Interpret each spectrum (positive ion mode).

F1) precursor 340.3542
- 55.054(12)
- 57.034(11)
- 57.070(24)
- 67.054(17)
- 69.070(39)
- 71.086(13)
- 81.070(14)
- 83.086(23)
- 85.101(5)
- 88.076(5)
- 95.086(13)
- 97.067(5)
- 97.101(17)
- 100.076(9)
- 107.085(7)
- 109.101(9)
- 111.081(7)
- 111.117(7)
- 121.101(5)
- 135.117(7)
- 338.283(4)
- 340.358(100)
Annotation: Tentative composition C22H46NO+. Estimated probability 0.69. RT = 675 s.
Peaks:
340.358 = precursor
135.117 = C10H15+
121.101 = C9H13+
111.117 = C8H15+
111.081 = C7H11O+
109.101 = C8H13+
107.085 = C8H11+
100.076 = C5H10NO+
97.101 = C7H13+
95.086 = C7H11+
88.076 = C4H10NO+
85.101 = C6H13+
83.086 = C6H11+
81.070 = C6H9+
71.086 = C5H11+
69.070 = C5H9+
67.054 = C5H7+
57.070 = C4H9+
57.034 = C3H5O+
55.054 = C4H7+
Possible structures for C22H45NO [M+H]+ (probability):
Docosanamide, CCCCCCCCCCCCCCCCCCCCCC(N)=O, p=15%
something else, p=85%

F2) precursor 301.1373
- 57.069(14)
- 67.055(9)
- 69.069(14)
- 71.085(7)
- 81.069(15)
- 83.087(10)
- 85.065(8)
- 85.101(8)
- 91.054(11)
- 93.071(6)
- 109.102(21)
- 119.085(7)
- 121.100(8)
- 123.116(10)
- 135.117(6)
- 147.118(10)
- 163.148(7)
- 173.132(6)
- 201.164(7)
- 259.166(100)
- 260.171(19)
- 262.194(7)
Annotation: Tentative composition C16H22NaO4+. This ion alone may not settle the call. Some main peaks are unassigned, so the spectrum may be mixed. RT = 569 s

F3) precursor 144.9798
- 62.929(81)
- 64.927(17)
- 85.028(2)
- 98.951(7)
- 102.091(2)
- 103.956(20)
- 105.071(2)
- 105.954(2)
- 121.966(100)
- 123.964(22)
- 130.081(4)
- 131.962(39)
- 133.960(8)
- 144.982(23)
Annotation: Likely inorganic or metal-containing ion. Estimated probability 0.80. RT = 705 s

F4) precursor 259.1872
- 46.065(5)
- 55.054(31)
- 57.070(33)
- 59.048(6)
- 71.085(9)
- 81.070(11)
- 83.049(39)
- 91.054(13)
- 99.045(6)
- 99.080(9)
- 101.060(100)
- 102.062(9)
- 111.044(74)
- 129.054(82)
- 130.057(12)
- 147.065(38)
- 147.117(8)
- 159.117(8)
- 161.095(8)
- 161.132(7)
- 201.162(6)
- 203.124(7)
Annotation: [M+H]+ of C14H26O4; probably Mono(2-ethylhexyl) adipate, CCCCC(CC)COC(=O)CCCCC(=O)O or a near isomer. Estimated probability 0.79. RT = 558 s.
Peaks:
161.132 = C12H17+ (C2H10O4 lost)
159.117 = C12H15+
147.117 = C11H15+
147.065 = C6H11O4+
129.054 = C6H9O3+
111.044 = C6H7O2+
101.060 = C5H9O2+
99.080 = C6H11O+
99.045 = C5H7O2+
91.054 = C7H7+
83.049 = C5H7O+
81.070 = C6H9+
71.085 = C5H11+
59.048 = C3H7O+
57.070 = C4H9+
55.054 = C4H7+
Possible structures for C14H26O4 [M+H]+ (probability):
Mono(2-ethylhexyl) adipate, CCCCC(CC)COC(=O)CCCCC(=O)O, p=38%
Diisobutyl adipate, CC(C)COC(=O)CCCCC(=O)OCC(C)C, p=4%
something else, p=58%

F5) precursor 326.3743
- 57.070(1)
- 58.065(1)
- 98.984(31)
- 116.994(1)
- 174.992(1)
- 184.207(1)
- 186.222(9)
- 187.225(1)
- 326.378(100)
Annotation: Tentative composition C22H48N+. This scan alone may not settle the call. RT = 530 s

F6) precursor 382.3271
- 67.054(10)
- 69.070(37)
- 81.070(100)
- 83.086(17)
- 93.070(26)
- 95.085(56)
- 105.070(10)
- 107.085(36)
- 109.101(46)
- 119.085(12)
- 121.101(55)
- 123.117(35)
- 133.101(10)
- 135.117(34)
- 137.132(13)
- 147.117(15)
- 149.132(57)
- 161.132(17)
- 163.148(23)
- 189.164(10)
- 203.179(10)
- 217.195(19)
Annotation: Likely formula C23H40O3 ([M+NH4]+, ion C23H44NO3+). Likely class: Prenol lipids. Estimated probability 0.86. RT = 592 s.
Peaks:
203.179 = C15H23+
189.164 = C14H21+
163.148 = C12H19+
161.132 = C12H17+
149.132 = C11H17+
147.117 = C11H15+
137.132 = C10H17+
135.117 = C10H15+
133.101 = C10H13+
123.117 = C9H15+
121.101 = C9H13+
119.085 = C9H11+
109.101 = C8H13+
107.085 = C8H11+
105.070 = C8H9+
95.085 = C7H11+
93.070 = C7H9+
83.086 = C6H11+
81.070 = C6H9+
69.070 = C5H9+
67.054 = C5H7+

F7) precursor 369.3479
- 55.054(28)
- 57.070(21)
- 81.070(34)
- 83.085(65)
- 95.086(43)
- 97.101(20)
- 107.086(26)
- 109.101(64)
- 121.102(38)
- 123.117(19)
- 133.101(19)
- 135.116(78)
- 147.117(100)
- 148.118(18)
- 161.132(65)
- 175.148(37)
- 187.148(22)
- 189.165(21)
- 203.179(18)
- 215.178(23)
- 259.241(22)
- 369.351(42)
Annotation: [M+H-2H2O]+ of C27H48O2; a weak lead is 5-beta-cholestan-3-beta,6-beta-diol, CC(C)CCCC(C)C1CCC2C3CC(O)C4CC(O)CCC4(C)C3CCC12C or something close to it. Likely class: Steroids and steroid derivatives. Estimated probability 0.65. RT = 696 s.
Peaks:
369.351 = precursor
203.179 = C15H23+
189.165 = C14H21+
187.148 = C14H19+
175.148 = C13H19+
161.132 = C12H17+
147.117 = C11H15+
135.116 = C10H15+
133.101 = C10H13+
123.117 = C9H15+
121.102 = C9H13+
109.101 = C8H13+
107.086 = C8H11+
97.101 = C7H13+
95.086 = C7H11+
83.085 = C6H11+
81.070 = C6H9+
57.070 = C4H9+
55.054 = C4H7+
Possible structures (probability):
Cholesterol, CC(C)CCCC(C)C1CCC2C3CC=C4CC(O)CCC4(C)C3CCC12C as [M+H-H2O]+, p=30%
5-beta-cholestan-3-beta,6-beta-diol, CC(C)CCCC(C)C1CCC2C3CC(O)C4CC(O)CCC4(C)C3CCC12C as [M+H-2H2O]+, p=5%
something else, p=65%

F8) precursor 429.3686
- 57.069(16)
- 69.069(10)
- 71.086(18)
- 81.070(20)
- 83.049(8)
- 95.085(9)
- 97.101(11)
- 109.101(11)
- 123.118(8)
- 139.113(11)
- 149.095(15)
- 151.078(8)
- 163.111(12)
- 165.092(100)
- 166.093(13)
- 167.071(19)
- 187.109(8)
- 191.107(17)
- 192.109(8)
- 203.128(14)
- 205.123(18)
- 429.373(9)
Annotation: Tentative composition C29H49O2+. Estimated probability 0.52. RT = 693 s.
Peaks:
429.373 = precursor
205.123 = C13H17O2+
191.107 = C12H15O2+
165.092 = C10H13O2+
163.111 = C11H15O+
139.113 = C9H15O+
123.118 = C9H15+
109.101 = C8H13+
97.101 = C7H13+
95.085 = C7H11+
83.049 = C5H7O+
81.070 = C6H9+
71.086 = C5H11+
69.069 = C5H9+
57.069 = C4H9+

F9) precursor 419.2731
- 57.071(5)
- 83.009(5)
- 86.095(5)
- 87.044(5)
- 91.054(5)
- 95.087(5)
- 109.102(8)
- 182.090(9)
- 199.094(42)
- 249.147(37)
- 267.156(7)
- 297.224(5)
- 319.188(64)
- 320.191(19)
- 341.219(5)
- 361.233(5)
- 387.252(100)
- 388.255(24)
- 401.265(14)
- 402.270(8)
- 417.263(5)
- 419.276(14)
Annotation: Tentative composition C23H40NaO5+. This ion alone may not settle the call. Estimated probability 0.70. RT = 522 s.
Peaks:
419.276 = precursor
401.265 = C23H38NaO4+ (H2O lost)
387.252 = C22H36NaO4+ (CH4O lost)
319.188 = C17H28NaO4+
267.156 = C13H24NaO4+
249.147 = C13H22NaO3+
199.094 = C8H16NaO4+
109.102 = C8H13+
91.054 = C7H7+
87.044 = C4H7O2+
57.071 = C4H9+

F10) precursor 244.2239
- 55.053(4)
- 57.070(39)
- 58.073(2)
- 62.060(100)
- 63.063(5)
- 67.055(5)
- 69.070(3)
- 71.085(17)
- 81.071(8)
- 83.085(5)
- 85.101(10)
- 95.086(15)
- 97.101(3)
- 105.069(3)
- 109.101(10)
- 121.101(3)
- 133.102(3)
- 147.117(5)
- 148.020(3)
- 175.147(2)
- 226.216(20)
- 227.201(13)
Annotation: [M+H]+ of C14H29NO2; probably N-lauroylethanolamine, CCCCCCCCCCCC(=O)NCCO or a near isomer. Estimated probability 0.89. RT = 500 s.
Peaks:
227.201 = C14H27O2+ (NH3 lost)
226.216 = C14H28NO+ (H2O lost)
109.101 = C8H13+
95.086 = C7H11+
85.101 = C6H13+
83.085 = C6H11+
81.071 = C6H9+
71.085 = C5H11+
67.055 = C5H7+
62.060 = C2H8NO+
57.070 = C4H9+
55.053 = C4H7+
Possible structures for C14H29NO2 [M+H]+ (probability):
N-lauroylethanolamine, CCCCCCCCCCCC(=O)NCCO, p=89%
something else, p=11%

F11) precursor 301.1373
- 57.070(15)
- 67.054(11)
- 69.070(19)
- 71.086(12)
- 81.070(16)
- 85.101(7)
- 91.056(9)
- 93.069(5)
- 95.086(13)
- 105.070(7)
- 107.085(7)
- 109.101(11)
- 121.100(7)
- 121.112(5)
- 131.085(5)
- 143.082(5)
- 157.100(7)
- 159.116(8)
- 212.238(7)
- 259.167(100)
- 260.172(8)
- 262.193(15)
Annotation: The ion is C16H22NaO4+. This ion alone may not settle the call. Some main peaks are unassigned, so the spectrum may be mixed. RT = 564 s

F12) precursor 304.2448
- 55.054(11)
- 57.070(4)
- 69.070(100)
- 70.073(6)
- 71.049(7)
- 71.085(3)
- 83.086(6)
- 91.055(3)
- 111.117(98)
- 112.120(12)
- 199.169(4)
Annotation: Likely 2,2,4-Trimethyl-1,3-pentadienol diisobutyrate, CC(C)C(=O)OCC(C)(C)C(OC(=O)C(C)C)C(C)C (C16H30O4, [M+NH4]+). Estimated probability 0.84. RT = 576 s.
Peaks:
111.117 = C8H15+
83.086 = C6H11+
71.049 = C4H7O+ (piece *C(=O)C(C)C)
69.070 = C5H9+
57.070 = C4H9+
55.054 = C4H7+
Possible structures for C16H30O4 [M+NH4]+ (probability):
2,2,4-Trimethyl-1,3-pentadienol diisobutyrate, CC(C)C(=O)OCC(C)(C)C(OC(=O)C(C)C)C(C)C, p=84%
(3-butanoyloxy-2,2,4-trimethylpentyl) butanoate, CCCC(=O)OCC(C)(C)C(OC(=O)CCC)C(C)C, p=4%
something else, p=12%

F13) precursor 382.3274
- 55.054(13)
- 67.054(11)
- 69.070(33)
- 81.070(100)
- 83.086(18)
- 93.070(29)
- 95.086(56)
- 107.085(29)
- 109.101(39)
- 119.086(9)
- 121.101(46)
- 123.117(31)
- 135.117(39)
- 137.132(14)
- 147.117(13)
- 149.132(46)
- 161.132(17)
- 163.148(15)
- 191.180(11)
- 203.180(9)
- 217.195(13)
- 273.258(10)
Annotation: Likely formula C23H40O3 ([M+NH4]+, ion C23H44NO3+). Estimated probability 0.86. RT = 597 s.
Peaks:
273.258 = C20H33+
203.180 = C15H23+
191.180 = C14H23+
163.148 = C12H19+
161.132 = C12H17+
149.132 = C11H17+
147.117 = C11H15+
137.132 = C10H17+
135.117 = C10H15+
123.117 = C9H15+
121.101 = C9H13+
119.086 = C9H11+
109.101 = C8H13+
107.085 = C8H11+
95.086 = C7H11+
93.070 = C7H9+
83.086 = C6H11+
81.070 = C6H9+
69.070 = C5H9+
67.054 = C5H7+
55.054 = C4H7+

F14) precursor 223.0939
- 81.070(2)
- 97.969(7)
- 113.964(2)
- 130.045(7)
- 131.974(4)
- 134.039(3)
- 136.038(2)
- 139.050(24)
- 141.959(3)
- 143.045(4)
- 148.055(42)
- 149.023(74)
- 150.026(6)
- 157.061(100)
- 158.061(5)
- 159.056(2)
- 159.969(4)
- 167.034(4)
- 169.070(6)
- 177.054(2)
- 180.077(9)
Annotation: The ion is C12H15O4+. Some main peaks are unassigned, so the spectrum may be mixed. RT = 481 s

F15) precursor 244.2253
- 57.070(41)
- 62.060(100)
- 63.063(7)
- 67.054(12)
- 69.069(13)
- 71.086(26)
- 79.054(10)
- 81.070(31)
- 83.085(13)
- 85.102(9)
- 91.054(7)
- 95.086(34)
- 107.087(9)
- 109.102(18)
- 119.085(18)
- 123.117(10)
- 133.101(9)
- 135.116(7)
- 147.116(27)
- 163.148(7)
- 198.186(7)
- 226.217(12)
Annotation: [M+H]+ of C14H29NO2; probably N-lauroylethanolamine, CCCCCCCCCCCC(=O)NCCO or a near isomer. Estimated probability 0.78. RT = 507 s.
Peaks:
226.217 = C14H28NO+ (H2O lost)
198.186 = C12H24NO+ (C2H6O lost)
163.148 = C12H19+ (C2H11NO2 lost)
133.101 = C10H13+
123.117 = C9H15+
119.085 = C9H11+
109.102 = C8H13+
95.086 = C7H11+
91.054 = C7H7+
85.102 = C6H13+
83.085 = C6H11+
81.070 = C6H9+
79.054 = C6H7+
71.086 = C5H11+
67.054 = C5H7+
62.060 = C2H8NO+
57.070 = C4H9+
Possible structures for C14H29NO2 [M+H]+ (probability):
N-lauroylethanolamine, CCCCCCCCCCCC(=O)NCCO, p=78%
something else, p=22%

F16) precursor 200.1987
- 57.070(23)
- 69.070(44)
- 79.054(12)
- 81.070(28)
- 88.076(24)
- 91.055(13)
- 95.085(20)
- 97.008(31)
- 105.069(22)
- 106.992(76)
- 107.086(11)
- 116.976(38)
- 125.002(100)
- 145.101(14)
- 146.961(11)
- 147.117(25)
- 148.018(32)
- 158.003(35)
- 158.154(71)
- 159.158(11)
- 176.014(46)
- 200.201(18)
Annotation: Tentative composition C12H26NO+. Some main peaks are unassigned, so the spectrum may be mixed. RT = 521 s

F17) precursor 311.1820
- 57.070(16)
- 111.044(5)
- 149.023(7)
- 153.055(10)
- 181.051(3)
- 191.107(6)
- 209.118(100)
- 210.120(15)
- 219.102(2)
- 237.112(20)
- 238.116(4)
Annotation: Likely formula C17H26O5 ([M+H]+, ion C17H27O5+). Estimated probability 0.87. RT = 479 s.
Peaks:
237.112 = C13H17O4+ (C4H10O lost)
209.118 = C12H17O3+
191.107 = C12H15O2+
153.055 = C8H9O3+
149.023 = C8H5O3+
111.044 = C6H7O2+
57.070 = C4H9+

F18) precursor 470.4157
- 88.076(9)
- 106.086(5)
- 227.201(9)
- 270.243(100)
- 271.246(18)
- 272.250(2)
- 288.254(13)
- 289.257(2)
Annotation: [M+H]+ of C28H55NO4; a weak lead is 2-[dodecanoyl(2-hydroxyethyl)amino]ethyl dodecanoate, CCCCCCCCCCCC(=O)OCCN(CCO)C(=O)CCCCCCCCCCC or something close to it. Likely class: Fatty Acyls. Estimated probability 0.70. RT = 669 s.
Peaks:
288.254 = C16H34NO3+
270.243 = C16H32NO2+
227.201 = C14H27O2+
106.086 = C4H12NO2+
88.076 = C4H10NO+
Possible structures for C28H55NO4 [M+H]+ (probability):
2-[dodecanoyl(2-hydroxyethyl)amino]ethyl dodecanoate, CCCCCCCCCCCC(=O)OCCN(CCO)C(=O)CCCCCCCCCCC, p=70%
something else, p=30%

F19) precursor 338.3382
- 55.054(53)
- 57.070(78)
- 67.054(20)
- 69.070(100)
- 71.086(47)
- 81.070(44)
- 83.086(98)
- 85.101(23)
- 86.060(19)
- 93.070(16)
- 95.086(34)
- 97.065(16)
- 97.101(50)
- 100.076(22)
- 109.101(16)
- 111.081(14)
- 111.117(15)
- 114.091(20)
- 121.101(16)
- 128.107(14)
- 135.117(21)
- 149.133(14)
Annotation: Tentatively the lipid FA 22:1 amide (C22H43NO, [M+H]+). Estimated probability 0.51. RT = 657 s.
Peaks:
149.133 = C11H17+
135.117 = C10H15+
128.107 = C7H14NO+
121.101 = C9H13+
114.091 = C6H12NO+
111.117 = C8H15+
111.081 = C7H11O+
109.101 = C8H13+
100.076 = C5H10NO+
97.101 = C7H13+
97.065 = C6H9O+
95.086 = C7H11+
93.070 = C7H9+
86.060 = C4H8NO+
85.101 = C6H13+
83.086 = C6H11+
81.070 = C6H9+
71.086 = C5H11+
69.070 = C5H9+
67.054 = C5H7+
57.070 = C4H9+
55.054 = C4H7+

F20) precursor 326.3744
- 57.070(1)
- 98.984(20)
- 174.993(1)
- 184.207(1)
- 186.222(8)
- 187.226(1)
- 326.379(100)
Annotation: Tentative composition C22H48N+. This scan alone may not settle the call. RT = 528 s

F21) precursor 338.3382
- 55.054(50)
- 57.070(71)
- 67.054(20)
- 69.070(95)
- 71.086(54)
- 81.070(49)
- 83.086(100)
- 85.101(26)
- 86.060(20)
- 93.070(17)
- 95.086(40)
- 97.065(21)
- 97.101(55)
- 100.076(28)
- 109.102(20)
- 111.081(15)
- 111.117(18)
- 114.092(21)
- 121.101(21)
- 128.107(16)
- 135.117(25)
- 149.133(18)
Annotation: Tentatively the lipid FA 22:1 amide (C22H43NO, [M+H]+). Estimated probability 0.51. RT = 655 s.
Peaks:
149.133 = C11H17+
135.117 = C10H15+
128.107 = C7H14NO+
121.101 = C9H13+
114.092 = C6H12NO+
111.117 = C8H15+
111.081 = C7H11O+
109.102 = C8H13+
100.076 = C5H10NO+
97.101 = C7H13+
97.065 = C6H9O+
95.086 = C7H11+
93.070 = C7H9+
86.060 = C4H8NO+
85.101 = C6H13+
83.086 = C6H11+
81.070 = C6H9+
71.086 = C5H11+
69.070 = C5H9+
67.054 = C5H7+
57.070 = C4H9+
55.054 = C4H7+

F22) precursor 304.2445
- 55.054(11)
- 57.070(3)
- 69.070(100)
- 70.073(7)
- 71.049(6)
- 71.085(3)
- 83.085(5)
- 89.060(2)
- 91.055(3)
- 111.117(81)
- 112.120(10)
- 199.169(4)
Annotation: Likely 2,2,4-Trimethyl-1,3-pentadienol diisobutyrate, CC(C)C(=O)OCC(C)(C)C(OC(=O)C(C)C)C(C)C (C16H30O4, [M+NH4]+). Estimated probability 0.85. RT = 578 s.
Peaks:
199.169 = C12H23O2+
111.117 = C8H15+
83.085 = C6H11+
71.049 = C4H7O+ (piece *C(=O)C(C)C)
69.070 = C5H9+
55.054 = C4H7+
Possible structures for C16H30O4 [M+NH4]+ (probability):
2,2,4-Trimethyl-1,3-pentadienol diisobutyrate, CC(C)C(=O)OCC(C)(C)C(OC(=O)C(C)C)C(C)C, p=85%
something else, p=15%

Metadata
Organism or sample type: Taonia atomaria
Acquired on: LCMS q-TOF
Material: thallus surface
Extract: methanol surface dip (5 s)
Title: Taonia atomaria intrathallE project LCMS pos
Repository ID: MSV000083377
